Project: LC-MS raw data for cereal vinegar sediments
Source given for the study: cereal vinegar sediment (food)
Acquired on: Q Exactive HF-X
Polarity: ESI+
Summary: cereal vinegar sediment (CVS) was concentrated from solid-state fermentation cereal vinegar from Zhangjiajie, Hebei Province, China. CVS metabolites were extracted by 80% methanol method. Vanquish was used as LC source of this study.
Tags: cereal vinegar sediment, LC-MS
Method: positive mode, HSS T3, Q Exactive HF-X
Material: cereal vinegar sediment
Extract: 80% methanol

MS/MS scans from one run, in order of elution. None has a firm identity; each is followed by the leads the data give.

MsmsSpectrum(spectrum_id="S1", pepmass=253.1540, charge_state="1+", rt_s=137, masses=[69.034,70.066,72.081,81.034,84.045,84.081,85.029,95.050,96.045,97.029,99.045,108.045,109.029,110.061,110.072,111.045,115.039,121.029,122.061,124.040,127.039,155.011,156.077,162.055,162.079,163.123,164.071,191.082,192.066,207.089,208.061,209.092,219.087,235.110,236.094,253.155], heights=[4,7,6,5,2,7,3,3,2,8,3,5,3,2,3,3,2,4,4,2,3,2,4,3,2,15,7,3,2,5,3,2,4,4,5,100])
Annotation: Small ions: 163.123 C10H15N2+, 127.039 C6H7O3+, 124.040 C6H6NO2+, 122.061 C7H8NO+, 115.039 C5H7O3+, 111.045 C6H7O2+, 110.061 C6H8NO+, 109.029 C6H5O2+, 108.045 C6H6NO+, 99.045 C5H7O2+, 97.029 C5H5O2+, 96.045 C5H6NO+, 95.050 C6H7O+, 85.029 C4H5O2+, 84.081 C5H10N+, 84.045 C4H6NO+, 81.034 C5H5O+, 72.081 C4H10N+, 70.066 C4H8N+, 69.034 C4H5O+. Candidate ion formulas, none certain: C13H21N2O3+ (77% of fragment height).

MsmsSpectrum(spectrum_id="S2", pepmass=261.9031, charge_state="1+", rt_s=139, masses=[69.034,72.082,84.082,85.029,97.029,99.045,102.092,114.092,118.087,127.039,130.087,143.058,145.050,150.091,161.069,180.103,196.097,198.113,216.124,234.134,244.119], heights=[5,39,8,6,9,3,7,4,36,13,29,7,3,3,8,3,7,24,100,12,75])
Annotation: Unknown.

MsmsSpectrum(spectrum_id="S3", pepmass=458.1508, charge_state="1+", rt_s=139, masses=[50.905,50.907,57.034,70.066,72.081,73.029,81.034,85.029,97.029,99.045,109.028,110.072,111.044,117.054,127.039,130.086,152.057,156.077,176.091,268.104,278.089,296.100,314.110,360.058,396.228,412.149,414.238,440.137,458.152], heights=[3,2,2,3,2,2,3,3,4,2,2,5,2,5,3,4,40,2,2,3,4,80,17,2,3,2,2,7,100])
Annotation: Neutral losses: C6H10O5 to 296.100. Small ions: 110.072 C5H8N3+. Candidate ion formulas, none certain: C17H24N5O10+ (80% of fragment height).

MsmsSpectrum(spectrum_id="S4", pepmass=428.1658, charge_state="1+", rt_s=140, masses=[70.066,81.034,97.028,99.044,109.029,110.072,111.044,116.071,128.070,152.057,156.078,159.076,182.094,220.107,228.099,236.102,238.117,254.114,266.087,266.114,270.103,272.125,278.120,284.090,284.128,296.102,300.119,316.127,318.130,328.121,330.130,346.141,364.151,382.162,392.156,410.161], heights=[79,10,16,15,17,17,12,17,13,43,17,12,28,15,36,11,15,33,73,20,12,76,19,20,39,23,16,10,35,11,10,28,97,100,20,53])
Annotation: Neutral losses: CH2O2 to 382.162, CH2O2 + H2O to 364.151, C6H10O5 to 266.114. Small ions: 116.071 C5H10NO2+, 110.072 C5H8N3+, 109.029 C6H5O2+, 81.034 C5H5O+, 70.066 C4H8N+.

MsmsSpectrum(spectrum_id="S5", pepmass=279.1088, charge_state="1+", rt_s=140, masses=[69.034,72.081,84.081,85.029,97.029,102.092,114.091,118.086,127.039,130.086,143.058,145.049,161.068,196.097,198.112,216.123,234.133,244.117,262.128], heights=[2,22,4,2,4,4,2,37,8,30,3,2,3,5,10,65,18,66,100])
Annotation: Small ions: 118.086 C5H12NO2+, 72.081 C4H10N+.

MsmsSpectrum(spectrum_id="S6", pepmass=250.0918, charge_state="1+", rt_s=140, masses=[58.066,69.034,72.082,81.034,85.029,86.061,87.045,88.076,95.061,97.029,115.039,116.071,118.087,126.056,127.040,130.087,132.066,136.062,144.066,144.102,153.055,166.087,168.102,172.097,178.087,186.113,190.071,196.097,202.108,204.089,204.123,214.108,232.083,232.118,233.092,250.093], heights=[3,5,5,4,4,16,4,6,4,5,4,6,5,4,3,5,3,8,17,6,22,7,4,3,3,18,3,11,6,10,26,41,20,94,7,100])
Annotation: The ion is C9H16NO7+.

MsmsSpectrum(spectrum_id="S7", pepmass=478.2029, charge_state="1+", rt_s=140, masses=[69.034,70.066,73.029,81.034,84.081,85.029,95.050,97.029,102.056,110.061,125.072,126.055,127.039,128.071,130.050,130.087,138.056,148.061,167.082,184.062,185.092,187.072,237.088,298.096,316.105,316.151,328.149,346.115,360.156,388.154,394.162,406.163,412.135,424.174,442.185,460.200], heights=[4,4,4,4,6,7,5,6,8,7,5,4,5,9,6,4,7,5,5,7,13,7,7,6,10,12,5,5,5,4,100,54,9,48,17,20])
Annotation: Best ion formula, uncertain: C19H32N3O11+. Another ion of the same compound would help confirm this.
Annotated peaks: 69.034: C4H5O+; 70.066: C4H8N+; 73.029: C3H5O2+; 81.034: C5H5O+; 84.081: C5H10N+; 85.029: C4H5O2+; 95.050: C6H7O+; 97.029: C5H5O2+; 102.056: C4H8NO2+; 110.061: C6H8NO+; 125.072: C6H9N2O+; 126.055: C6H8NO2+; 127.039: C6H7O3+; 128.071: C6H10NO2+; 130.050: C5H8NO3+; 130.087: C6H12NO2+; 138.056: C7H8NO2+; 148.061: C5H10NO4+; 167.082: C8H11N2O2+; 184.062: C8H10NO4+; 185.092: C8H13N2O3+; 187.072: C7H11N2O4+; 237.088: C11H13N2O4+; 316.105: C13H18NO8+; 316.151: C13H22N3O6+; 346.115: C14H20NO9+; 360.156: C18H22N3O5+; 394.162: C18H24N3O7+ (CH8O4 lost); 406.163: C19H24N3O7+ (H8O4 lost); 412.135: C17H22N3O9+ (C2H10O2 lost); 424.174: C19H26N3O8+ (3 H2O lost); 442.185: C19H28N3O9+ (2 H2O lost)

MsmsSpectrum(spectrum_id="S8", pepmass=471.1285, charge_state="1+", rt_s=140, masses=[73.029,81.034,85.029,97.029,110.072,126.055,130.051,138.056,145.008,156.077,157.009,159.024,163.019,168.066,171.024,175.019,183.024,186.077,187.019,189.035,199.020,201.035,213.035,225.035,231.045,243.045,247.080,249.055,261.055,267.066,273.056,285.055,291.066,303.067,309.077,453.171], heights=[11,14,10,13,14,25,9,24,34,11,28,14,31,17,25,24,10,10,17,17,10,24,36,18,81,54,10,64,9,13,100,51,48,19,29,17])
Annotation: Best ion formula, uncertain: C24H23O10+.
Annotated peaks: 73.029: C3H5O2+; 81.034: C5H5O+; 85.029: C4H5O2+; 97.029: C5H5O2+; 249.055: C16H9O3+; 267.066: C16H11O4+; 291.066: C18H11O4+; 303.067: C19H11O4+; 309.077: C18H13O5+

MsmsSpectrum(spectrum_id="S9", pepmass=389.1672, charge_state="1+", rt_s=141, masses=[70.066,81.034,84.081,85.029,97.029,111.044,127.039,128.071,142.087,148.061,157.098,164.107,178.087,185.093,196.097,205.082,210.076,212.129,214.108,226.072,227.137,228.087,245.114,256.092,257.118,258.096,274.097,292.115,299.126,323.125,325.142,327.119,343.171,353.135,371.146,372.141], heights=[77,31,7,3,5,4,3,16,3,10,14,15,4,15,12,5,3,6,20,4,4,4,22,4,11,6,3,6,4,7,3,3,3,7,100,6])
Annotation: Small ions: 157.098 C7H13N2O2+, 128.071 C6H10NO2+, 84.081 C5H10N+, 81.034 C5H5O+, 70.066 C4H8N+.

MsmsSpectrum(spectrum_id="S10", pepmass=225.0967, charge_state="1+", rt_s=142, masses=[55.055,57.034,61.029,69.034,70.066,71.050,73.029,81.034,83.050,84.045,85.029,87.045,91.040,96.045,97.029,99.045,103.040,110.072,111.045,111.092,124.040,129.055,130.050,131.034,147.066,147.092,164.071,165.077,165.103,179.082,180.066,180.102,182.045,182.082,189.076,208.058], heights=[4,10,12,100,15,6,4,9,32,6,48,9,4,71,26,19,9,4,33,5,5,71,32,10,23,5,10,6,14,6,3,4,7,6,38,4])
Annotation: Neutral losses: 2 H2O to 189.076. Small ions: 130.050 C5H8NO3+, 111.045 C6H7O2+, 103.040 C4H7O3+, 99.045 C5H7O2+, 97.029 C5H5O2+, 96.045 C5H6NO+, 87.045 C4H7O2+, 85.029 C4H5O2+, 84.045 C4H6NO+, 83.050 C5H7O+, 81.034 C5H5O+, 71.050 C4H7O+, 70.066 C4H8N+, 69.034 C4H5O+, 61.029 C2H5O2+, 57.034 C3H5O+.

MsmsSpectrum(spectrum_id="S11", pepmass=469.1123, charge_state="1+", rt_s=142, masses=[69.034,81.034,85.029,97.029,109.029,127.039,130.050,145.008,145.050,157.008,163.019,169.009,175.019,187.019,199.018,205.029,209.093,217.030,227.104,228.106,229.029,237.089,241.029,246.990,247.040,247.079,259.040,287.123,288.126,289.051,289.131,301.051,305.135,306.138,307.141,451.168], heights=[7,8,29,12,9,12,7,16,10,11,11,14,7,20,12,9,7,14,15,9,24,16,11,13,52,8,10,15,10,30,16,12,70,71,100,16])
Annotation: Neutral losses: C6H12O6 to 289.051, C12H20O10 to 145.008. Small ions: 130.050 C5H8NO3+, 109.029 C6H5O2+, 97.029 C5H5O2+, 85.029 C4H5O2+, 81.034 C5H5O+, 69.034 C4H5O+.

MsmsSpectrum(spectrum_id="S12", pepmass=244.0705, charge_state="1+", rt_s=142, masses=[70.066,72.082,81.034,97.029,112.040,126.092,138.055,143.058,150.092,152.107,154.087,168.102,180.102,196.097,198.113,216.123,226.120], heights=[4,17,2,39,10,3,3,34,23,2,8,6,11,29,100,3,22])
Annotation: Small ions: 112.040 C5H6NO2+, 97.029 C5H5O2+.

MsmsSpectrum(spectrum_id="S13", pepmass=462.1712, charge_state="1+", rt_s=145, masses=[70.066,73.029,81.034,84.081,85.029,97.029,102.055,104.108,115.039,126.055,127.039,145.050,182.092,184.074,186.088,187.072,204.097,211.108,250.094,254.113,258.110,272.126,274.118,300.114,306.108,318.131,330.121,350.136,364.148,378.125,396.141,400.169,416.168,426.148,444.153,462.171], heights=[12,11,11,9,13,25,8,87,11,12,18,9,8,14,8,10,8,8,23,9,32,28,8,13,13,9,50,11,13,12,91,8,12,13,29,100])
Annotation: Neutral losses: CH2O2 to 416.168. Small ions: 145.050 C6H9O4+, 127.039 C6H7O3+, 115.039 C5H7O3+, 104.108 C5H14NO+, 102.055 C4H8NO2+, 97.029 C5H5O2+, 85.029 C4H5O2+, 84.081 C5H10N+, 81.034 C5H5O+, 73.029 C3H5O2+, 70.066 C4H8N+.

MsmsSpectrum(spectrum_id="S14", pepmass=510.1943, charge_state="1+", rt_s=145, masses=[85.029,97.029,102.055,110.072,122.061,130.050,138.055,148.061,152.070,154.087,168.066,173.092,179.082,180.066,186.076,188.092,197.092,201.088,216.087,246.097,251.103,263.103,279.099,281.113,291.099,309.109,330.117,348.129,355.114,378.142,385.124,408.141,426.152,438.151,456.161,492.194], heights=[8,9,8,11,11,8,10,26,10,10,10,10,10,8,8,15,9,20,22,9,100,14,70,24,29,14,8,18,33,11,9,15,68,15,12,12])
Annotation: Small ions: 173.092 C7H13N2O3+, 154.087 C8H12NO2+, 130.050 C5H8NO3+, 122.061 C7H8NO+, 110.072 C5H8N3+, 102.055 C4H8NO2+, 97.029 C5H5O2+, 85.029 C4H5O2+.

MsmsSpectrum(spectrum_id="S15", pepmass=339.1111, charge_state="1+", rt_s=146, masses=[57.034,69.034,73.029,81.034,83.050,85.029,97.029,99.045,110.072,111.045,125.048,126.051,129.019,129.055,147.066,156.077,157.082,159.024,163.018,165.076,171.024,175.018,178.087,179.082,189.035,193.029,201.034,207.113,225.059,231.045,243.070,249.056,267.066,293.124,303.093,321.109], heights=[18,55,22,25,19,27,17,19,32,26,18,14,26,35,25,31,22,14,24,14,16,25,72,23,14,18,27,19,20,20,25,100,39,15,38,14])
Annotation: The ion is C12H20NO10+. The selected precursor is its M+1 isotope peak.

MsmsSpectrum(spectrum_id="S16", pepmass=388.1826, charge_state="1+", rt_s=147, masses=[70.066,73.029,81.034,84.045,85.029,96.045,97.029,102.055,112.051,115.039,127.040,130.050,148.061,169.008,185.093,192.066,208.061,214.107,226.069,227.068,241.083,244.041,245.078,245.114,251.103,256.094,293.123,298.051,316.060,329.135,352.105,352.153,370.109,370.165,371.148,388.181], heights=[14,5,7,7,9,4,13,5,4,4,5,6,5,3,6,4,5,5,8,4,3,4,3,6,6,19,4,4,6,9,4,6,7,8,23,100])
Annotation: Small ions: 130.050 C5H8NO3+, 127.040 C6H7O3+, 115.039 C5H7O3+, 112.051 C4H6N3O+, 102.055 C4H8NO2+, 97.029 C5H5O2+, 96.045 C5H6NO+, 85.029 C4H5O2+, 84.045 C4H6NO+, 81.034 C5H5O+, 73.029 C3H5O2+, 70.066 C4H8N+.
